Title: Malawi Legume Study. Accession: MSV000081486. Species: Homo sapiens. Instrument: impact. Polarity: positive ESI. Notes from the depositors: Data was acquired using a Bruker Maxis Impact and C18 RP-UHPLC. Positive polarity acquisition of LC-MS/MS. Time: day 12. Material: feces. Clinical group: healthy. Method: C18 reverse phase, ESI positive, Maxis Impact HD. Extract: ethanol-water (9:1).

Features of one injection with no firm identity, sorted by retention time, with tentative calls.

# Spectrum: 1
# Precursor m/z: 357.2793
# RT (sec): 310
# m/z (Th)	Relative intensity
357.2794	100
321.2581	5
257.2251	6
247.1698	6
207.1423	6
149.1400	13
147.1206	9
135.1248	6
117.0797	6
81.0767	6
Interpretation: Best ion formula, uncertain: C24H37O2+. A better scan would help confirm this.

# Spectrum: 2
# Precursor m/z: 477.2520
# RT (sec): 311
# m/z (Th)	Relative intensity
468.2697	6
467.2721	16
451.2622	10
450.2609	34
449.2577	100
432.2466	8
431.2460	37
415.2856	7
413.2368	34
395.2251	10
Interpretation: Candidate ion formulas, none certain: C32H33N2O2+ (score 0.15, explains 54%). Neutral losses: CO to 449.2577, CH2O2 to 431.2460, CH2O2 + H2O to 413.2368.

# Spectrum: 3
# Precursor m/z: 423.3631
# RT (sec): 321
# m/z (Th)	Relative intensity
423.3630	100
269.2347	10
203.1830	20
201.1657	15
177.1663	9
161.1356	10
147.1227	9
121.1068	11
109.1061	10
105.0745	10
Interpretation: Composition C30H47O+; not identified further.

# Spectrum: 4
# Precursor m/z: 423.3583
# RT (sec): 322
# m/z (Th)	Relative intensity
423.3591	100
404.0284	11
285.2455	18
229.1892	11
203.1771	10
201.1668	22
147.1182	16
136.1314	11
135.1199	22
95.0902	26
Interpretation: No annotation.

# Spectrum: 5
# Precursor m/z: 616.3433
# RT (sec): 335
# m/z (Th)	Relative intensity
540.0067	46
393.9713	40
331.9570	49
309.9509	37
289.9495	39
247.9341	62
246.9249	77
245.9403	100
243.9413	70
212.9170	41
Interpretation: Best ion formula, uncertain: C27H55NO12P+. A better scan would help confirm this. Some main peaks are unassigned, so the spectrum may be mixed.

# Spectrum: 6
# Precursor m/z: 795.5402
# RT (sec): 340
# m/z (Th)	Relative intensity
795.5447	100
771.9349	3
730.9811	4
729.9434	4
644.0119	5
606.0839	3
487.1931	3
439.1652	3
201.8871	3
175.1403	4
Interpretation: Best ion formula, uncertain: C39H80NaO14+. This ion alone may not settle the call.

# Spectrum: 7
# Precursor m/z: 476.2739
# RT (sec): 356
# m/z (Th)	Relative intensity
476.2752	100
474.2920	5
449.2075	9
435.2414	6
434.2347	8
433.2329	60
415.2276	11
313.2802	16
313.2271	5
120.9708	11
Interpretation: A weak lead: LPE 16:0, C21H44NO7P, [M+Na]+. Estimated probability 0.51.
Annotated peaks: 476.2752 = C21H44NNaO7P+ (precursor); 433.2329 = C19H39NaO7P+ (loss of C2H5N)

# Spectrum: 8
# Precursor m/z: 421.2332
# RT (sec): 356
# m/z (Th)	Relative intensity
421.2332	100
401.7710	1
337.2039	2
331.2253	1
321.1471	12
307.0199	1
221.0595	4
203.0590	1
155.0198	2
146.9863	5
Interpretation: Composition C18H39NaO7P+; not identified further.

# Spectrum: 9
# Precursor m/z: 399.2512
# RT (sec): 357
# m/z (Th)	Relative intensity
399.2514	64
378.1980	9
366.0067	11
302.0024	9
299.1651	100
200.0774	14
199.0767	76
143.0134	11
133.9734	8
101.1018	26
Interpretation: Best ion formula, uncertain: C18H40O7P+.

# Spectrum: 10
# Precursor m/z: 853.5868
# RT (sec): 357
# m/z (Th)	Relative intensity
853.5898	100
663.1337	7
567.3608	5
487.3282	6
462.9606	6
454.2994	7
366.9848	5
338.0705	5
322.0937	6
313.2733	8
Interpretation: Composition C42H86NaO15+; not identified further. This ion alone may not settle the call.

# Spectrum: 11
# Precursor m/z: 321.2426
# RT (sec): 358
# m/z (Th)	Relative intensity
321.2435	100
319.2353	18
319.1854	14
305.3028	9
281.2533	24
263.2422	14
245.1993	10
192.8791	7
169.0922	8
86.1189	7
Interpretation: Best ion formula, uncertain: C20H33O3+. A better scan would help confirm this.

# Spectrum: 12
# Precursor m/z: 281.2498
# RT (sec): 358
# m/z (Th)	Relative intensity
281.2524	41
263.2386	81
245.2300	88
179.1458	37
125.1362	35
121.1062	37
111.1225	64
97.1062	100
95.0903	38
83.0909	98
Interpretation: Composition C18H33O2+; not identified further. A better scan would help confirm this. Some main peaks are unassigned, so the spectrum may be mixed.

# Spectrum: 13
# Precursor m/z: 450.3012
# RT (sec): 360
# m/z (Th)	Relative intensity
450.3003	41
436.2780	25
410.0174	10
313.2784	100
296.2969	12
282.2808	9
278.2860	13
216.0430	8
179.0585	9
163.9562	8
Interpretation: Best ion formula, uncertain: C22H45NO6P+. A better scan would help confirm this. Some main peaks are unassigned, so the spectrum may be mixed.

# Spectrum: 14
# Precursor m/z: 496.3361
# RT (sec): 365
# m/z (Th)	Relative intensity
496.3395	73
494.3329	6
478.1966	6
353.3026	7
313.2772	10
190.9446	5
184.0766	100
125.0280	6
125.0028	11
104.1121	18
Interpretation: Composition C24H51NO7P+; not identified further. A better scan would help confirm this. Estimated probability 0.95.
Annotated peaks: 353.3026 = C22H41O3+; 184.0766 = C12H10NO+

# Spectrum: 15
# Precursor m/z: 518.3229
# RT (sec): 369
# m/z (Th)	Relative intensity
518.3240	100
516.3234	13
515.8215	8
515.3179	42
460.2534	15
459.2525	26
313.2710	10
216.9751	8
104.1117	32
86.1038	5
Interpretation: Composition C24H50NNaO7P+; not identified further.

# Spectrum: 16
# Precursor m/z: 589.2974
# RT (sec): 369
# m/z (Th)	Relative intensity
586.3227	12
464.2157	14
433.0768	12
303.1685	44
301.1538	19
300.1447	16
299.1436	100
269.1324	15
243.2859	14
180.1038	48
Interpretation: Likely formula C33H40N4O6 ([M+H]+, ion C33H41N4O6+). A better scan would help confirm this. Estimated probability 0.75.
Annotated peaks: 464.2157 = C26H30N3O5+; 301.1538 = C17H21N2O3+; 299.1436 = C22H19O+; 269.1324 = C21H17+
Ranked candidates for C33H40N4O6 [M+H]+: 15% C=CC1=C(C)C(Cc2[nH]c(Cc3[nH]c(CC4NC(=O)C(C)=C4C=C)c(C)c3CCC(=O)O)c(CCC(=O)O)c2C)NC1=O; 85% none of these

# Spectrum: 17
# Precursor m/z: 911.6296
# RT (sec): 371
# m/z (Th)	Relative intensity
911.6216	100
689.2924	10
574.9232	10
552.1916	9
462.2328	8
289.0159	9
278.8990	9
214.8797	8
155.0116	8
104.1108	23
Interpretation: Best ion formula, uncertain: C45H92NaO16+. This ion alone may not settle the call.

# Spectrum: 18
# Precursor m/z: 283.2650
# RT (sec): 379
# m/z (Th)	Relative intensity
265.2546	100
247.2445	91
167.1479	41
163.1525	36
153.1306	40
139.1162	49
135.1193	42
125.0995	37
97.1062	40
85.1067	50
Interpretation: Probably FA 18:1, C18H34O2, as [M+H]+. Some main peaks are unassigned, so the spectrum may be mixed.

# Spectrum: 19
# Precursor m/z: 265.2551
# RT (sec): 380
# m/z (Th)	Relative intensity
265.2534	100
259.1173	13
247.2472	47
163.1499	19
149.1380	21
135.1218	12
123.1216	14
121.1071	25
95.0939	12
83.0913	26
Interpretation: Composition C18H33O+; not identified further. A better scan would help confirm this.

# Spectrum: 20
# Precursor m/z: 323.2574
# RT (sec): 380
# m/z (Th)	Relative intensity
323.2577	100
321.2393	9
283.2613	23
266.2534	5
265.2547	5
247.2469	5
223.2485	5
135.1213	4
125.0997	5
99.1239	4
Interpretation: Best ion formula, uncertain: C20H35O3+.

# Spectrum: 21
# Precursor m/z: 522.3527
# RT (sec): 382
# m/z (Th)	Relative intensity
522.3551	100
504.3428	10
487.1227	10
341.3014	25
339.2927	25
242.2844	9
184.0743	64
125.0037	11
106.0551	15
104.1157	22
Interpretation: Composition C26H53NO7P+; not identified further. A better scan would help confirm this.

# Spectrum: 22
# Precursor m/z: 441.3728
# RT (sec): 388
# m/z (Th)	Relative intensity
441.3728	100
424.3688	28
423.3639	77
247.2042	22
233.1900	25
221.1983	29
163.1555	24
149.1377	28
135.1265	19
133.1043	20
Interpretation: Composition C30H49O2+; not identified further.

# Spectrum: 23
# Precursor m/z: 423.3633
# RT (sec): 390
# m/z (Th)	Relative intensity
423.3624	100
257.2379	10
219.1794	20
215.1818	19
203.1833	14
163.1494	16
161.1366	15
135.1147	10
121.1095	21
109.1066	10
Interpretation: Best ion formula, uncertain: C30H47O+.

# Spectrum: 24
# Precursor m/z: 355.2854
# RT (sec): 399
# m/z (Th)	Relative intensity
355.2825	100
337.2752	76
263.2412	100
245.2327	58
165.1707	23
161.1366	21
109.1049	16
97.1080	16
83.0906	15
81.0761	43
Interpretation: Composition C21H39O4+; not identified further. Some main peaks are unassigned, so the spectrum may be mixed.

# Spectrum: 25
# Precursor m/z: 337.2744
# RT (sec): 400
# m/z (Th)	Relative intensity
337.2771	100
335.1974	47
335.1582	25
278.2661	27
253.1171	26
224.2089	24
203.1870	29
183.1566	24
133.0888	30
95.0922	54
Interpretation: Composition C21H37O3+; not identified further. A better scan would help confirm this.

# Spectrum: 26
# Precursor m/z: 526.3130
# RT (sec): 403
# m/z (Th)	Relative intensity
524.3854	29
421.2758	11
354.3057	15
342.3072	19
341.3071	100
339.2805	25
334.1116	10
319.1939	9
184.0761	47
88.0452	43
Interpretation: A weak lead: LPS 18:0, C24H48NO9P, [M+H]+. A better scan would help confirm this. Estimated probability 0.69.
Annotated peaks: 341.3071 = C21H41O3+; 184.0761 = C12H10NO+

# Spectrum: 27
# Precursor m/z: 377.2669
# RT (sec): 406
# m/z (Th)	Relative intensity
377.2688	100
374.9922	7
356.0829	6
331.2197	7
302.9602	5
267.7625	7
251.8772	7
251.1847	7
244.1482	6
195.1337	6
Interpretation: Best ion formula, uncertain: C21H38NaO4+. A better scan would help confirm this.

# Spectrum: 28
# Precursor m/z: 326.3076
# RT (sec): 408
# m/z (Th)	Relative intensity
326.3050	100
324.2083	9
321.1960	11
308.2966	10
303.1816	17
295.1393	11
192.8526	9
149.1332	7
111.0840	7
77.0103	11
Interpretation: Composition C20H40NO2+; not identified further. A better scan would help confirm this.

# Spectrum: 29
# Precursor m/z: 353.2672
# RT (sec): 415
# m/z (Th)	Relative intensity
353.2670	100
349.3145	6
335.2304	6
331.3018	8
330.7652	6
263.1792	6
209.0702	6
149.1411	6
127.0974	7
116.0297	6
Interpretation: Best ion formula, uncertain: C21H37O4+. A better scan would help confirm this.

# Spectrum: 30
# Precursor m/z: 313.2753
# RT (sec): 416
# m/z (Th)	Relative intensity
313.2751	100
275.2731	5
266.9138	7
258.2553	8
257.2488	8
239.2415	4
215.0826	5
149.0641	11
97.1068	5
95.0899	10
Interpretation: Best ion formula, uncertain: C19H37O3+. A better scan would help confirm this.
